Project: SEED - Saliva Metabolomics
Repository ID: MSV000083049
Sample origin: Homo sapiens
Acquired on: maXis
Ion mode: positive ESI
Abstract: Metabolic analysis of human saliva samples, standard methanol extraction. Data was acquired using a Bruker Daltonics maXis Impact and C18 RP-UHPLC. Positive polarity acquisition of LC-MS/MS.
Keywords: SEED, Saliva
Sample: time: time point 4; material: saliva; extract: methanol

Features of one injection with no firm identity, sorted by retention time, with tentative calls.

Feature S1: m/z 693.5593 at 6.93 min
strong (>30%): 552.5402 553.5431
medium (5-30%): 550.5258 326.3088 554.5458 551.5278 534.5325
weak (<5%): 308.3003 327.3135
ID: A weak lead: PE-Cer 35:0;O3, C37H77N2O7P, [M+H]+.
Peak assignments: m/z 326.3088 C20H40NO2+ | m/z 550.5258 C35H68NO3+ | m/z 552.5402 C35H70NO3+

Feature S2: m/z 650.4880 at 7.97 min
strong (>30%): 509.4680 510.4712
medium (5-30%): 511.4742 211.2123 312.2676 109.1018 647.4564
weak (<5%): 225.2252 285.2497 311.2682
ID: Tentative composition C32H69NNaO10+. Another ion of the same compound would help confirm this.

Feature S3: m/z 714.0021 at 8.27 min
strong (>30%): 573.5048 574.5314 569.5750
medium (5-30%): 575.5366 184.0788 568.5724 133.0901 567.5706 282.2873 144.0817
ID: Small ions: 144.0817 C10H10N+. Formula: undetermined. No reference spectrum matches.

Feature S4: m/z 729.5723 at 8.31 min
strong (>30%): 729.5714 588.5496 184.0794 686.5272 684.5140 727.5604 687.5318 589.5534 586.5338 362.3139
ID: Losses from the precursor: C2H7N to 684.5140, C2H8NO4P to 588.5496. Formula: undetermined. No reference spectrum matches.

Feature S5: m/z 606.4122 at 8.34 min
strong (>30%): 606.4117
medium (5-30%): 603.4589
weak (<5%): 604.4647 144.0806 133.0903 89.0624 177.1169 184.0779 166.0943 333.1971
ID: Tentative composition C29H62NNaO8P+. Another ion of the same compound would help confirm this.

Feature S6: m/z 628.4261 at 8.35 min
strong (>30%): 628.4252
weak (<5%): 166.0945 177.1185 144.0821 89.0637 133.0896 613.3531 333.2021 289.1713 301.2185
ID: Small ions: 144.0821 C10H10N+. Formula: undetermined. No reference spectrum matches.

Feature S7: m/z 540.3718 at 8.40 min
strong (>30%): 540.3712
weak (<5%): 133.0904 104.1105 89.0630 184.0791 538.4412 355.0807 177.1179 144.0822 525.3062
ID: Tentative composition C26H55NO8P+. A better scan would help confirm this.

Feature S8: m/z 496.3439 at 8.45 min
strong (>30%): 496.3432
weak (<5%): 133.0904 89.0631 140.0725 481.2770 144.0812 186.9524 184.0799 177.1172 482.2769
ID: Tentative composition C31H46NO4+. This spectrum alone may not be enough to confirm it.
Peak assignments: m/z 140.0725 C7H10NO2+ | m/z 144.0812 C10H10N+ | m/z 496.3432 C31H46NO4+ precursor

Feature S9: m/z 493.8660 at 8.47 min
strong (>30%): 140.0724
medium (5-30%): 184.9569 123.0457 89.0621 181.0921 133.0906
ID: Small ions: 140.0724 C7H10NO2+, 123.0457 C7H7O2+. Formula: undetermined. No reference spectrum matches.

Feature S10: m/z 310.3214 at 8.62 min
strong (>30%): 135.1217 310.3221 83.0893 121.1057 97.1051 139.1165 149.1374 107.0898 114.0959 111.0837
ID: Formula: undetermined. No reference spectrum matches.

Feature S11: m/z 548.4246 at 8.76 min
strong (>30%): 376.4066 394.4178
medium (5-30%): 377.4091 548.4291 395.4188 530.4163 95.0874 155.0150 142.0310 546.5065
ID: Losses from the precursor: H2O to 530.4163. Small ions: 95.0874 C7H11+. Formula candidates: C33H59NO3P+ 0.92. If right, neutral C33H58NO3P, [M+H]+. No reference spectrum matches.

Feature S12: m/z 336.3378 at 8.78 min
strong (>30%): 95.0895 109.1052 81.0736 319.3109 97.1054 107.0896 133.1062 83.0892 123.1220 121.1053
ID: Losses from the precursor: NH3 to 319.3109. Formula: undetermined. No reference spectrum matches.

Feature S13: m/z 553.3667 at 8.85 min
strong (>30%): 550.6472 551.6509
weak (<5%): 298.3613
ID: Tentative composition C29H55NaO6P+. Another ion of the same compound would help confirm this. Some main peaks are unassigned, so the spectrum may be mixed.

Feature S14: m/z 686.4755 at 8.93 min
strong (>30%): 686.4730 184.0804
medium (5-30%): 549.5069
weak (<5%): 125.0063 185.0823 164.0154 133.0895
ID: Tentative composition C35H70NNaO8P+. A better scan would help confirm this.

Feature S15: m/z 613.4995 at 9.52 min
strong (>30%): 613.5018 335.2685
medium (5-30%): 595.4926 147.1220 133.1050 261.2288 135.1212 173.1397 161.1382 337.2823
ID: Losses from the precursor: H2O to 595.4926. Small ions: 173.1397 C7H17N4O+. Formula: undetermined. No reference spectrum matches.
